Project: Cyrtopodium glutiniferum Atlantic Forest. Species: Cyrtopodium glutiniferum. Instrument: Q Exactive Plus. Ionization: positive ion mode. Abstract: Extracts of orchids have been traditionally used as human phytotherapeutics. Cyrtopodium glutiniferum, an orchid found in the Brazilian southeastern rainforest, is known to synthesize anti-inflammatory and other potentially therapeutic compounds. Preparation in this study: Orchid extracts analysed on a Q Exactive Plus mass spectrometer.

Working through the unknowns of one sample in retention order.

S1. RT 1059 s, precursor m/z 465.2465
x=52.010 y=2
x=81.071 y=4 "C6H9+"
x=93.070 y=4 "C7H9+"
x=97.998 y=2
x=119.086 y=4 "C9H11+"
x=207.037 y=3
x=241.217 y=4 "C15H29O2+"
x=245.065 y=29 "C8H14NaO7+"
x=353.234 y=4 "C20H33O5+"
x=366.166 y=3
x=376.134 y=3
x=397.826 y=3
x=446.031 y=3
x=465.246 y=100 "C23H38NaO8+ (precursor)"
-> Ion C23H38NaO8+, likely [M+Na]+ of C23H38O8; structure open.

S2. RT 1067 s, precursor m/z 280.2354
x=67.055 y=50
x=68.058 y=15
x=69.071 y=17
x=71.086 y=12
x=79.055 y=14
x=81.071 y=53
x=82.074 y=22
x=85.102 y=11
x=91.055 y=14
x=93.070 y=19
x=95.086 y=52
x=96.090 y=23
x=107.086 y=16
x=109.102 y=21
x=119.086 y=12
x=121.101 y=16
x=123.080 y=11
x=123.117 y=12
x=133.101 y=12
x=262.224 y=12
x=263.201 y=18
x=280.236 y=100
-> Ion formula C18H31O2+; adduct and structure open. What was isolated is the M+1 isotope of that ion.

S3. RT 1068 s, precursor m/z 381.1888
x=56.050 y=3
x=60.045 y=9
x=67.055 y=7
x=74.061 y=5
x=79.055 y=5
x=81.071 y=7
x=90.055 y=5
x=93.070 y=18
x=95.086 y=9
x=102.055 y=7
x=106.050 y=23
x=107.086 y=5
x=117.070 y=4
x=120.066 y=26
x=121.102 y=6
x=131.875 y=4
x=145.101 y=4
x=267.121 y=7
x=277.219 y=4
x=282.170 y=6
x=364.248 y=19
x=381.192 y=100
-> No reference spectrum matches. No confident formula. By mass alone: 121.102 C9H13+, 120.066 C4H10NO3+, 117.070 C9H9+, 107.086 C8H11+, 106.050 C3H8NO3+, 102.055 C4H8NO2+, 95.086 C7H11+, 93.070 C7H9+, 90.055 C3H8NO2+, 81.071 C6H9+, 74.061 C3H8NO+, 56.050 C3H6N+.

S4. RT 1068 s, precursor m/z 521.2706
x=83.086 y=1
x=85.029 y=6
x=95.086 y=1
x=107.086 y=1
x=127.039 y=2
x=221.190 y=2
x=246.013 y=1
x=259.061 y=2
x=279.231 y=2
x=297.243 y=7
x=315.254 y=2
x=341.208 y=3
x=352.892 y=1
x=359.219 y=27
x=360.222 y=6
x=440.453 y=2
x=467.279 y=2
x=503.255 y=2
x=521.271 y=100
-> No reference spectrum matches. No confident formula. Precursor loses C6H10O5 to 359.219. By mass alone: 127.039 C6H7O3+, 107.086 C8H11+, 95.086 C7H11+, 85.029 C4H5O2+.

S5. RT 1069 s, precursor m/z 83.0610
x=55.055 y=8
x=56.050 y=11 "C3H6N+ loss of HCN"
x=79.057 y=1
x=83.061 y=100 "C4H7N2+ (precursor)"
-> Best ion formula, uncertain: C4H7N2+.
Candidates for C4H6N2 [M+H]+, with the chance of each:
Fomepizole, Cc1cn[nH]c1 9%
4-methylimidazole, Cc1cnc[nH]1 7%
1-Methylimidazole, Cn1ccnc1 5%
2-Methylimidazole, Cc1ncc[nH]1 4%
other 75%

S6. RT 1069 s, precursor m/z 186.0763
x=69.034 y=14 "C4H5O+"
x=80.050 y=15 "C5H6N+"
x=81.034 y=25 "C5H5O+"
x=83.086 y=22 "C6H11+"
x=84.045 y=12 "C4H6NO+"
x=85.029 y=13 "C4H5O2+"
x=88.022 y=100
x=97.029 y=6 "C5H5O2+ loss of C3H7NO2"
x=98.061 y=15 "C5H8NO+ loss of C3H4O3"
x=109.029 y=10 "C6H5O2+ loss of C2H7NO2"
x=109.076 y=12
x=122.061 y=45 "C7H8NO+ loss of CH2O2 + H2O"
x=124.039 y=7 "C6H6NO2+ loss of C2H6O2"
x=126.055 y=54 "C6H8NO2+ loss of C2H4O2"
x=127.039 y=7 "C6H7O3+ loss of C2H5NO"
x=138.055 y=20 "C7H8NO2+ loss of CH4O2"
x=144.066 y=63 "C6H10NO3+ loss of C2H2O"
x=145.069 y=6
x=150.055 y=19 "C8H8NO2+ loss of 2 H2O"
x=168.066 y=23 "C8H10NO3+ loss of H2O"
x=169.098 y=14
x=186.077 y=53 "C8H12NO4+ (precursor)"
-> Ion formula C8H12NO4+; adduct and structure open.
Candidates, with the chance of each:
N-Acetyl-D-Mannosamine, CC(=O)NC(C=O)C(O)C(O)C(O)CO as [M+H-2H2O]+ 21%
2-Acetamidoglucal, CC(=O)NC1=COC(CO)C(O)C1O as [M+H-H2O]+ 6%
CC(=O)NC1C2OCC(O2)C(O)C1O as [M+H-H2O]+ 4%
other 69%

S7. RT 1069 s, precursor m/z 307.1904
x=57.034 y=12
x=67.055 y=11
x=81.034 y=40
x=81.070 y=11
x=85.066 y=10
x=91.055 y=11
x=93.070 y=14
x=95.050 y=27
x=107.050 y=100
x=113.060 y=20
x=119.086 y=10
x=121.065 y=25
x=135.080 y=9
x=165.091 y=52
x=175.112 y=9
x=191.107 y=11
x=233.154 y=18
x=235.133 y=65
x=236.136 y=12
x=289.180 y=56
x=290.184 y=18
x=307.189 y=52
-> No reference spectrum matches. No confident formula. Precursor loses H2O to 289.180. By mass alone: 121.065 C8H9O+, 119.086 C9H11+, 113.060 C6H9O2+, 107.050 C7H7O+, 95.050 C6H7O+, 93.070 C7H9+, 91.055 C7H7+, 85.066 C5H9O+, 81.070 C6H9+, 81.034 C5H5O+, 67.055 C5H7+.

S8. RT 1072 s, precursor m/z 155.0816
x=58.066 y=31 "C3H8N+ loss of C4H3NO2"
x=67.055 y=24 "C5H7+ loss of C2H4N2O2"
x=73.077 y=26 "C3H9N2+ loss of C4H2O2"
x=81.070 y=19 "C6H9+ loss of CH2N2O2"
x=82.066 y=19 "C5H8N+ loss of C2H3NO2"
x=85.077 y=17 "C4H9N2+ loss of C3H2O2"
x=95.061 y=30 "C5H7N2+ loss of C2H4O2"
x=95.086 y=27
x=96.045 y=15 "C5H6NO+ loss of C2H5NO"
x=98.985 y=71
x=109.077 y=28 "C6H9N2+ loss of CH2O2"
x=109.101 y=20
x=110.061 y=35 "C6H8NO+ loss of CH3NO"
x=112.087 y=35
x=113.964 y=15
x=114.092 y=100
x=114.961 y=17
x=137.071 y=49 "C7H9N2O+ loss of H2O"
x=138.019 y=14
x=138.055 y=42 "C7H8NO2+ loss of NH3"
x=138.092 y=14
x=155.081 y=73 "C7H11N2O2+ (precursor)"
-> Ion formula C7H11N2O2+; adduct and structure open.

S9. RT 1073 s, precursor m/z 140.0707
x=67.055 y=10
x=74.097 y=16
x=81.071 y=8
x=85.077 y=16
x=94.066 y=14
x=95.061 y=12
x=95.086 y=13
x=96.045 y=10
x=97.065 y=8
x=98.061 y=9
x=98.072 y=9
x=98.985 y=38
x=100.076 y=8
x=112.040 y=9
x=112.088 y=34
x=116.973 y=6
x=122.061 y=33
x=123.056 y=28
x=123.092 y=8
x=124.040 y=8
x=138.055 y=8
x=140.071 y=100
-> Ion formula C7H10NO2+; adduct and structure open.

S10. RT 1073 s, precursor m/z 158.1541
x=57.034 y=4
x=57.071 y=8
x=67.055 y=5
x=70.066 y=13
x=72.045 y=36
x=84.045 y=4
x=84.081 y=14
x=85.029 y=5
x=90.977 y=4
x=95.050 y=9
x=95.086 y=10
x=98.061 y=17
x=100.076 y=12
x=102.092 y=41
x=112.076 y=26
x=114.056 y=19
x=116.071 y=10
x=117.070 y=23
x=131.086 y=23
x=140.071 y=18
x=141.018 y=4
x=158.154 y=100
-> Ion formula C9H20NO+; adduct and structure open.

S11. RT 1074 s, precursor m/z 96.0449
x=53.003 y=1 "C3HO+ loss of C2H5N"
x=55.055 y=1
x=68.050 y=3 "C4H6N+ loss of CO"
x=69.034 y=4 "C4H5O+ loss of HCN"
x=69.046 y=3
x=69.071 y=1
x=71.014 y=1
x=79.055 y=1
x=96.045 y=100 "C5H6NO+ (precursor)"
-> Best ion formula, uncertain: C5H6NO+.

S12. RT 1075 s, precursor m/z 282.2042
x=57.071 y=14 "C4H9+"
x=69.071 y=12 "C5H9+"
x=81.070 y=14 "C6H9+"
x=89.060 y=93
x=93.070 y=5 "C7H9+"
x=95.086 y=18 "C7H11+"
x=97.065 y=6 "C6H9O+"
x=107.086 y=5 "C8H11+"
x=109.101 y=5 "C8H13+"
x=114.962 y=100
x=123.117 y=5 "C9H15+"
x=125.096 y=4
x=133.086 y=47
x=134.097 y=6 "C9H12N+"
x=135.117 y=6 "C10H15+"
x=161.059 y=5
x=162.068 y=19
x=171.024 y=19
x=177.113 y=13
x=247.170 y=4
x=265.181 y=8
x=282.205 y=62 "C14H29NNaO3+ (precursor)"
-> Ion C14H29NNaO3+, likely [M+Na]+ of C14H29NO3; structure open. Class: Fatty Acyls. This ion alone may not settle the call.

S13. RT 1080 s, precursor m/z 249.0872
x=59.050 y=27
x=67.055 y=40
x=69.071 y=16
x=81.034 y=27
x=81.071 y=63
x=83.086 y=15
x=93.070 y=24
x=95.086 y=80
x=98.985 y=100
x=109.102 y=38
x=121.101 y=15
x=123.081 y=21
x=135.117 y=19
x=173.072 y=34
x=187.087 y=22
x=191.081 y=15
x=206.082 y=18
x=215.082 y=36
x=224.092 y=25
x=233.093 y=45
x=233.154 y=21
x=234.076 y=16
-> Best ion formula, uncertain: C12H13N2O4+. This spectrum alone may not be enough to confirm it.

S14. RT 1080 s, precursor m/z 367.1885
x=59.050 y=3 "C3H7O+"
x=60.045 y=3
x=67.055 y=4 "C5H7+"
x=69.071 y=7 "C5H9+"
x=79.055 y=3 "C6H7+"
x=81.070 y=8 "C6H9+"
x=87.044 y=2 "C4H7O2+"
x=90.056 y=24
x=93.070 y=3 "C7H9+"
x=95.086 y=7 "C7H11+"
x=97.065 y=2 "C6H9O+"
x=106.050 y=3
x=107.049 y=2 "C7H7O+"
x=107.086 y=3 "C8H11+"
x=109.102 y=3 "C8H13+"
x=121.102 y=2 "C9H13+"
x=157.122 y=2
x=259.205 y=2
x=278.220 y=3
x=321.262 y=3
x=349.256 y=3
x=367.192 y=100 "C18H32KO5+ (precursor)"
-> Ion C18H32KO5+, likely [M+K]+ of C18H32O5; structure open. This ion alone may not settle the call.

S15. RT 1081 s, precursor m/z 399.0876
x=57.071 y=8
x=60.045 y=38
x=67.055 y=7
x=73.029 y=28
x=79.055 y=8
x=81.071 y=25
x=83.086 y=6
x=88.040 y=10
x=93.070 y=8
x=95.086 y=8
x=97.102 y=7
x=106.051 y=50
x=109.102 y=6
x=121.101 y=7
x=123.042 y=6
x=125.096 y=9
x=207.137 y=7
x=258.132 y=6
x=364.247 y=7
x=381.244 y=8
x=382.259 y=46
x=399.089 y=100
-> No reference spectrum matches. No confident formula. By mass alone: 125.096 C8H13O+, 109.102 C8H13+, 106.051 C3H8NO3+, 97.102 C7H13+, 95.086 C7H11+, 93.070 C7H9+, 88.040 C3H6NO2+, 83.086 C6H11+, 81.071 C6H9+, 79.055 C6H7+, 73.029 C3H5O2+, 67.055 C5H7+.
